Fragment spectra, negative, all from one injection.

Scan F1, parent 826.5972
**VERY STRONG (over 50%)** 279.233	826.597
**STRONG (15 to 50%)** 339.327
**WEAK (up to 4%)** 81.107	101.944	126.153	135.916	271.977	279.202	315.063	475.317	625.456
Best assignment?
Ion C46H85NO9P-, likely [M-H]- of C46H86NO9P; structure open. Likely class: Glycerophospholipids. Estimated probability 0.83. tR 19.9 min. CE 21.5.

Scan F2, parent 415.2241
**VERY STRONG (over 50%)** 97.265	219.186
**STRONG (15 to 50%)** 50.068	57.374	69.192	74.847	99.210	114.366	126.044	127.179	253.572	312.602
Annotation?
Tentative composition C23H31N2O5-. Some main peaks are unassigned, so the spectrum may be mixed. tR 20.0 min. CE 21.5.

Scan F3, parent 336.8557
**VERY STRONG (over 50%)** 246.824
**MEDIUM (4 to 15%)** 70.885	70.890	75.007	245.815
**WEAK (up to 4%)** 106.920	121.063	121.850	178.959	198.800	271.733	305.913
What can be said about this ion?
Reads as inorganic or metal-containing ion. Estimated probability 0.80. tR 19.9 min. CE 21.5.

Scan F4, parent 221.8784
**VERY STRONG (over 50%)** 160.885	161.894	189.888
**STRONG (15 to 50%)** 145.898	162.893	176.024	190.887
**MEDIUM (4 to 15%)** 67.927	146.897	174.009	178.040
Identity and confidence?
Reads as inorganic or metal-containing ion. Estimated probability 0.80. tR 19.9 min. CE 21.5.

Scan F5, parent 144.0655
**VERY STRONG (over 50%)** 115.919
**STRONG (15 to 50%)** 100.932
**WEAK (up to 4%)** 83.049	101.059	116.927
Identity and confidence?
Reads as inorganic or metal-containing ion. Estimated probability 0.80. tR 19.9 min. CE 21.5.

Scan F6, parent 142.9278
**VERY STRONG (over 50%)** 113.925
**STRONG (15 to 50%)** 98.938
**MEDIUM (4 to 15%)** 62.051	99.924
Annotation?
Reads as inorganic or metal-containing ion. Estimated probability 0.80. tR 19.9 min. CE 21.5.

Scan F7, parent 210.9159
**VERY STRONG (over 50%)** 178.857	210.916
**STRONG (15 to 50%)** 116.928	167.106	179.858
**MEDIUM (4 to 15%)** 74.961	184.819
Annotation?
Reads as inorganic or metal-containing ion. Estimated probability 0.80. The spectrum may be mixed. tR 20.0 min. CE 21.5.

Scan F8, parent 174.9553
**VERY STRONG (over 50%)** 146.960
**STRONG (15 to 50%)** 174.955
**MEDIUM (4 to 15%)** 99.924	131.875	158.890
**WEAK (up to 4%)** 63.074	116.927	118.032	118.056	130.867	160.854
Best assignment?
Reads as inorganic or metal-containing ion. A better scan would help confirm this. Estimated probability 0.78. tR 20.0 min. CE 21.5.

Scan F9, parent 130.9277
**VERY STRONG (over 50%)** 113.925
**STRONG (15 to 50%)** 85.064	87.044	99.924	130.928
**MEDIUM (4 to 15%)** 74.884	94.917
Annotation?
Reads as inorganic or metal-containing ion. Estimated probability 0.80. The spectrum may be mixed. tR 19.9 min. CE 21.5.

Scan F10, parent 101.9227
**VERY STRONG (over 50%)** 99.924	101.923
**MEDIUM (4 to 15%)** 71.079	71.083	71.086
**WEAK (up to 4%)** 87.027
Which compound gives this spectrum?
Reads as inorganic or metal-containing ion. A better scan would help confirm this. Estimated probability 0.78. The spectrum may be mixed. tR 20.0 min. CE 21.5.

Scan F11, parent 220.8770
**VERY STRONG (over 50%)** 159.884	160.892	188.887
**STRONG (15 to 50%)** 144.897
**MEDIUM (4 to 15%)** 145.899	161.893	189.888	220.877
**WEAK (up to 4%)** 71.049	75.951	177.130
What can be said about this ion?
Reads as inorganic or metal-containing ion. Estimated probability 0.80. tR 19.9 min. CE 21.5.

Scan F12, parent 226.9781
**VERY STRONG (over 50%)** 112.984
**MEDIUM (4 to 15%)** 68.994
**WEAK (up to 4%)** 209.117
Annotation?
Reads as inorganic or metal-containing ion. A better scan would help confirm this. Estimated probability 0.78. tR 20.0 min. CE 21.5.

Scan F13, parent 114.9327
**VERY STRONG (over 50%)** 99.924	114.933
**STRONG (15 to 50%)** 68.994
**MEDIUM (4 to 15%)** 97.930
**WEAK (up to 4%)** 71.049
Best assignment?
Reads as inorganic or metal-containing ion. A better scan would help confirm this. Estimated probability 0.78. tR 19.9 min. CE 21.5.

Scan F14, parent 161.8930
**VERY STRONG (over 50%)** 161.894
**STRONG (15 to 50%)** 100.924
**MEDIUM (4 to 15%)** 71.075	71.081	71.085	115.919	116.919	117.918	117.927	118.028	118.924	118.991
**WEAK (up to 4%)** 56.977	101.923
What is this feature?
Reads as inorganic or metal-containing ion. Estimated probability 0.80. The spectrum may be mixed. tR 19.9 min. CE 21.5.

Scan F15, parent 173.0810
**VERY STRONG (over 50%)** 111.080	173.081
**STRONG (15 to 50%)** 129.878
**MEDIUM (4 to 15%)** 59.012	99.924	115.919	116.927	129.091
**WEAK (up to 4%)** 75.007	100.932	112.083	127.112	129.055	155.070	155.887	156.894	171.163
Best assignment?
Reads as inorganic or metal-containing ion. A better scan would help confirm this. Estimated probability 0.78. tR 19.9 min. CE 21.5.

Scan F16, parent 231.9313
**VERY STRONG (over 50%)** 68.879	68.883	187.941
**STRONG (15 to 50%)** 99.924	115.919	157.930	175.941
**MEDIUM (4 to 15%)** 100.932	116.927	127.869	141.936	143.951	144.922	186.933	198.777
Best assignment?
Reads as inorganic or metal-containing ion. Estimated probability 0.80. tR 20.0 min. CE 21.5.

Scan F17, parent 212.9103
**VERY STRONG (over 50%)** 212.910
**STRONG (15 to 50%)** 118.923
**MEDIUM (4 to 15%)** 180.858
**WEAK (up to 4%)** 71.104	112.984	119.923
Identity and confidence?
Reads as inorganic or metal-containing ion. Estimated probability 0.80. tR 19.9 min. CE 21.5.

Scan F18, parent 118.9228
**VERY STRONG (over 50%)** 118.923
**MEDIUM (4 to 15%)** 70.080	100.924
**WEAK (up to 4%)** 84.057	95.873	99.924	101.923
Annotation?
Reads as inorganic or metal-containing ion. Estimated probability 0.80. The spectrum may be mixed. tR 20.0 min. CE 21.5.

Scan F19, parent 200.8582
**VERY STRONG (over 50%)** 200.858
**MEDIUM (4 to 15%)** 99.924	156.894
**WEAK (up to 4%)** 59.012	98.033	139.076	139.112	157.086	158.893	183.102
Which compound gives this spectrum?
Reads as inorganic or metal-containing ion. Estimated probability 0.80. tR 19.9 min. CE 21.5.

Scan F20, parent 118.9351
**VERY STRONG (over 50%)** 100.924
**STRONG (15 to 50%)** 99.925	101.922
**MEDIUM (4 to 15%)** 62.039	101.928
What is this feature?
Reads as inorganic or metal-containing ion. A better scan would help confirm this. Estimated probability 0.78. The spectrum may be mixed. tR 20.0 min. CE 21.5.

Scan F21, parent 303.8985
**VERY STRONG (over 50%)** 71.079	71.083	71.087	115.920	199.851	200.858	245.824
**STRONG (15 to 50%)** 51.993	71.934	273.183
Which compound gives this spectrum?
Reads as inorganic or metal-containing ion. Estimated probability 0.80. tR 20.0 min. CE 21.5.

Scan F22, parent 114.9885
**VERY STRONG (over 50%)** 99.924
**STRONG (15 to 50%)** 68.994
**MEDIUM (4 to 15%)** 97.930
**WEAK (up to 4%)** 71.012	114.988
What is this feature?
Reads as inorganic or metal-containing ion. A better scan would help confirm this. Estimated probability 0.78. The spectrum may be mixed. tR 19.9 min. CE 21.5.

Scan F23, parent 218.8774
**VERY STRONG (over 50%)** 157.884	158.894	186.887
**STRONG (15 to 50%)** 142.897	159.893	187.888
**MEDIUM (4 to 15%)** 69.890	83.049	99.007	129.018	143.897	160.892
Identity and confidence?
Reads as inorganic or metal-containing ion. Estimated probability 0.80. tR 19.9 min. CE 21.5.

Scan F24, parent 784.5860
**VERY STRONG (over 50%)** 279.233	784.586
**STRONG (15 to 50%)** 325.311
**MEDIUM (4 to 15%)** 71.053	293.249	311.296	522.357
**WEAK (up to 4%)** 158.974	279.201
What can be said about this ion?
Ion C44H83NO8P-, likely [M-H]- of C44H84NO8P; structure open. Likely class: Glycerophospholipids. Estimated probability 0.99. tR 20.0 min. CE 21.5.

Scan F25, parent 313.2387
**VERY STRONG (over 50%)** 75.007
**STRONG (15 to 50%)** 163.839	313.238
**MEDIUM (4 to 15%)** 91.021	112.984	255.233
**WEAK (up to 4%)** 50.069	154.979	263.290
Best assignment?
Ion C18H33O4-, likely [M-H]- of C18H34O4; structure open. Some main peaks are unassigned, so the spectrum may be mixed. tR 19.9 min. CE 21.5.

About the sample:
Source: Solanum lycopersicum
Acquired on: Thermo Q Exactive Plus Orbitrap
Sample metadata: treatment: control (no waterlogging); strain: Moneymaker; extract: isopropanol/chloroform/methanol lipid extraction; material: roots; method: C30 reversed phase, negative mode
Data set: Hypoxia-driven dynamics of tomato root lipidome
